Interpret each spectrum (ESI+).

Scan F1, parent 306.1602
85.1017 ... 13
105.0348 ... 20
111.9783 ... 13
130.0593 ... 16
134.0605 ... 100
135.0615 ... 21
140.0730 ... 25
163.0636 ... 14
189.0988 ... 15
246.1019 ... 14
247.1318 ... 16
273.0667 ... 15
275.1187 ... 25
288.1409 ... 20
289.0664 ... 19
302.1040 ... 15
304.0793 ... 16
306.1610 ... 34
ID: Best ion formula, uncertain: C19H20N3O+. Much of the strong signal is not assigned to this ion. Elutes at 4.8 min.

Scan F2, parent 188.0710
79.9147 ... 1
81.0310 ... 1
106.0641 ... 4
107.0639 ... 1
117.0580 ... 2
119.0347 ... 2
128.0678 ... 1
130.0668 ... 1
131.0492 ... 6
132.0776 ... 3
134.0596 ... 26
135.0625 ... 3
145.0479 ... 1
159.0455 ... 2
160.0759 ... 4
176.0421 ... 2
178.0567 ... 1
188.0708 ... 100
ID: The ion is C11H10NO2+. This scan alone may not settle the call. (p = 0.95). Elutes at 4.8 min.
Peak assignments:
106.0641: C7H8N+
131.0492: C9H7O+
134.0596: C8H8NO+
160.0759: C10H10NO+
188.0708: C11H10NO2+ (precursor)

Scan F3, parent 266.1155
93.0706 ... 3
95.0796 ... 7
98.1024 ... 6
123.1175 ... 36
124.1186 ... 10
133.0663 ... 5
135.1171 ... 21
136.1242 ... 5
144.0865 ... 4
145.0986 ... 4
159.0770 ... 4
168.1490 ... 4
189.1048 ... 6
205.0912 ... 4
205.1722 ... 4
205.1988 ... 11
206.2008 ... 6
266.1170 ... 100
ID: Fragments with one fitting formula: 168.1490 C9H18N3+, 135.1171 C10H15+. Elutes at 4.8 min.

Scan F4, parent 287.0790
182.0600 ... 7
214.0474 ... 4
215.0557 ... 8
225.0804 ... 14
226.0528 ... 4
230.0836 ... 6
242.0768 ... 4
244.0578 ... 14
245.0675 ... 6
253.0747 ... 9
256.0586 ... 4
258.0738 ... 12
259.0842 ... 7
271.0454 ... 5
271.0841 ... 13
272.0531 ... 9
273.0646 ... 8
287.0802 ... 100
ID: Mass differences fit CO to 259.0842, C2H2O to 245.0675. Elutes at 4.9 min.

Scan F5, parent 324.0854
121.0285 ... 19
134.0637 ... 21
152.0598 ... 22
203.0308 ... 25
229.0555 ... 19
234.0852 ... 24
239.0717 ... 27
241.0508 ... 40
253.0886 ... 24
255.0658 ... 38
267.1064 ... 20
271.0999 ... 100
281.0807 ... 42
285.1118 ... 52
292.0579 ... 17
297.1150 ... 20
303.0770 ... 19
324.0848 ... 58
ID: Best ion formula, uncertain: C16H15NNaO5+. Another ion of the same compound would help confirm this. Elutes at 4.9 min.

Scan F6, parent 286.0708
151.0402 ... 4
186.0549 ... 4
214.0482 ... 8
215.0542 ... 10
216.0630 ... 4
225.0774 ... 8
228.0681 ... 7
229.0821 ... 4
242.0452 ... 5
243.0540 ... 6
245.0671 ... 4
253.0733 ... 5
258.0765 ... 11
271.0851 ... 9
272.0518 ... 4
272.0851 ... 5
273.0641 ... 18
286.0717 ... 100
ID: Mass differences fit CO to 258.0765. Elutes at 4.9 min.

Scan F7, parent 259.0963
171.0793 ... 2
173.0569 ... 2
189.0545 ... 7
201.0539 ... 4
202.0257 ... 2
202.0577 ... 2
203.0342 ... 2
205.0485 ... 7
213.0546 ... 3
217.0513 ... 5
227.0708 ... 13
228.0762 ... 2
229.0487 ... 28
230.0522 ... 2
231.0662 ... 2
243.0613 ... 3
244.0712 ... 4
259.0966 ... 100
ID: C15H15O4+; most likely C15H14O4 as [M+H]+. No structure assigned. (p = 0.90). Elutes at 4.9 min.
Possible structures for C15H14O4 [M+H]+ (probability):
0.24 Xanthoxyletin, COc1c2c(cc3oc(=O)ccc13)OC(C)(C)C=C2
0.07 5-Methoxyseselin, COc1cc2c(c3oc(=O)ccc13)C=CC(C)(C)O2
0.69 not listed
Peak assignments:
189.0545: C11H9O3+
201.0539: C12H9O3+
203.0342: C11H7O4+
205.0485: C11H9O4+
213.0546: C13H9O3+
227.0708: C14H11O3+
229.0487: C13H9O4+
259.0966: C15H15O4+ (precursor)

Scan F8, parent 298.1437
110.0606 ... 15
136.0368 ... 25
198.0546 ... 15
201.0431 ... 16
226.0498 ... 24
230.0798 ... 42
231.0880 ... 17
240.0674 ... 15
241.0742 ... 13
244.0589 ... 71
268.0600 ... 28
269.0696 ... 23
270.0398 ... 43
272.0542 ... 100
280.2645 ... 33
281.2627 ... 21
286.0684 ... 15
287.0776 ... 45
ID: Best ion formula, uncertain: C18H20NO3+. Much of the strong signal is not assigned to this ion. Elutes at 5.0 min.

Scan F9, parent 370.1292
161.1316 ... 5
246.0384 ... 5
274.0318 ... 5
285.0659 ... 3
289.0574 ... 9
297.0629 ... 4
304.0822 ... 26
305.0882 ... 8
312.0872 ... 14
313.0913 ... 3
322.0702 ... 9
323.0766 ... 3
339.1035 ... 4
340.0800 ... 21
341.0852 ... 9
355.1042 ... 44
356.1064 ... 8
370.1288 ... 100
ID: Best ion formula, uncertain: C20H20NO6+. (p = 0.64). Elutes at 5.0 min.
Peak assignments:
246.0384: C12H8NO5+
289.0574: C14H11NO6+•
304.0822: C15H14NO6+
312.0872: C17H14NO5+
322.0702: C18H12NO5+
340.0800: C18H14NO6+
355.1042: C19H17NO6+•
370.1288: C20H20NO6+ (precursor)

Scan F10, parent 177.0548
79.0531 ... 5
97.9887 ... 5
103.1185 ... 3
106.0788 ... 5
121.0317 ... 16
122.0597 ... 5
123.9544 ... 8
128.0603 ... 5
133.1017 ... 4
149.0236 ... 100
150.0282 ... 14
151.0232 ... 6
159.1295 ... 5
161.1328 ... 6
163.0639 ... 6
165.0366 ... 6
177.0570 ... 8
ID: Tentatively Monoethyl phthalate, CCOC(=O)c1ccccc1C(=O)O (C10H10O4, [M+H-H2O]+). Likely class: Benzene and substituted derivatives. This scan alone may not settle the call. (p = 0.56). Elutes at 5.0 min.
Possible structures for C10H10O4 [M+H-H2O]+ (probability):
0.56 Monoethyl phthalate, CCOC(=O)c1ccccc1C(=O)O
0.44 not listed
Peak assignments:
149.0236: C8H5O3+

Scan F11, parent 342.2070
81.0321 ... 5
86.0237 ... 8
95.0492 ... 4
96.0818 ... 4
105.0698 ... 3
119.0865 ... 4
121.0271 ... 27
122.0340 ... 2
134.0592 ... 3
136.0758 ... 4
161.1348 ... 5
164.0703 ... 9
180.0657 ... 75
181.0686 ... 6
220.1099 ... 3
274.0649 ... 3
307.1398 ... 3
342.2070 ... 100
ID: Best ion formula, uncertain: C21H28NO3+. (p = 0.61). Elutes at 5.0 min.
Peak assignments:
86.0237: C3H4NO2+
95.0492: C6H7O+
134.0592: C8H8NO+
136.0758: C8H10NO+
164.0703: C9H10NO2+
180.0657: C9H10NO3+
342.2070: C21H28NO3+ (precursor)

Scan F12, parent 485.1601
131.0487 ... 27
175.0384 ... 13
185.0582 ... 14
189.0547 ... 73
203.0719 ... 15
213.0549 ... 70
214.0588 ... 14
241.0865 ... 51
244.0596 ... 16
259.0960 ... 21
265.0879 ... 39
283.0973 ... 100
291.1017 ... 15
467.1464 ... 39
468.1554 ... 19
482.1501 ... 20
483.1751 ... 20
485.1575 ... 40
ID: Best ion formula, uncertain: C29H25O7+. (p = 0.81). Elutes at 5.1 min.
Peak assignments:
131.0487: C9H7O+
175.0384: C10H7O3+
189.0547: C11H9O3+
213.0549: C13H9O3+
241.0865: C15H13O3+
259.0960: C15H15O4+
283.0973: C17H15O4+
291.1017: C19H15O3+
467.1464: C29H23O6+
468.1554: C29H24O6+•
485.1575: C29H25O7+ (precursor)

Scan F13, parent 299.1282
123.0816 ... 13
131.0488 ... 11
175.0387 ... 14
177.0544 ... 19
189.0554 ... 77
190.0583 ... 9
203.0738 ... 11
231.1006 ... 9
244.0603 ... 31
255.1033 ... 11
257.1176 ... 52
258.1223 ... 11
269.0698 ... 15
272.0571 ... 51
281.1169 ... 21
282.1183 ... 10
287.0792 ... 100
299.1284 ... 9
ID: Best ion formula, uncertain: C18H19O4+. This scan alone may not settle the call. Much of the strong signal is not assigned to this ion. Elutes at 5.2 min.

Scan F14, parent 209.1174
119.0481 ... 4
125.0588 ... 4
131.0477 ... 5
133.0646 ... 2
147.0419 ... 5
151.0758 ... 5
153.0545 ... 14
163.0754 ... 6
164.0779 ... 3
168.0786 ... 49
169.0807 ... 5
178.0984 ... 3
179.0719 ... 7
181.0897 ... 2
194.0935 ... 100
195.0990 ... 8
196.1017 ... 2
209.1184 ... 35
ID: Tentatively Elemicin, C=CCc1cc(OC)c(OC)c(OC)c1 (C12H16O3, [M+H]+). Likely class: Phenol ethers. (p = 0.54). Elutes at 5.2 min.
Possible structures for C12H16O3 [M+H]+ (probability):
0.54 Elemicin, C=CCc1cc(OC)c(OC)c(OC)c1
0.15 gamma-Asarone, C=CCc1cc(OC)c(OC)cc1OC
0.05 1,2,3-trimethoxy-4-prop-2-enylbenzene, C=CCc1ccc(OC)c(OC)c1OC
0.26 not listed
Peak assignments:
151.0758: C9H11O2+
153.0545: C8H9O3+
163.0754: C10H11O2+
168.0786: C9H12O3+•
194.0935: C11H14O3+•
209.1184: C12H17O3+ (precursor)

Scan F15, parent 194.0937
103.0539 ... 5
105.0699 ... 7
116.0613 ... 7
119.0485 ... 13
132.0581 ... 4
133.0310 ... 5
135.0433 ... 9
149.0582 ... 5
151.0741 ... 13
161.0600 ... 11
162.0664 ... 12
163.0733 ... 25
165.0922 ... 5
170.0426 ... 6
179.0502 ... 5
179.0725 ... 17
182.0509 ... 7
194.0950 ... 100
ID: Mass differences fit CH4O to 162.0664. Fragments with one fitting formula: 105.0699 C8H9+, 103.0539 C8H7+. Elutes at 5.2 min.

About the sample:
Organism: Citrus sinensis
Instrument: maXis 4G
Preparation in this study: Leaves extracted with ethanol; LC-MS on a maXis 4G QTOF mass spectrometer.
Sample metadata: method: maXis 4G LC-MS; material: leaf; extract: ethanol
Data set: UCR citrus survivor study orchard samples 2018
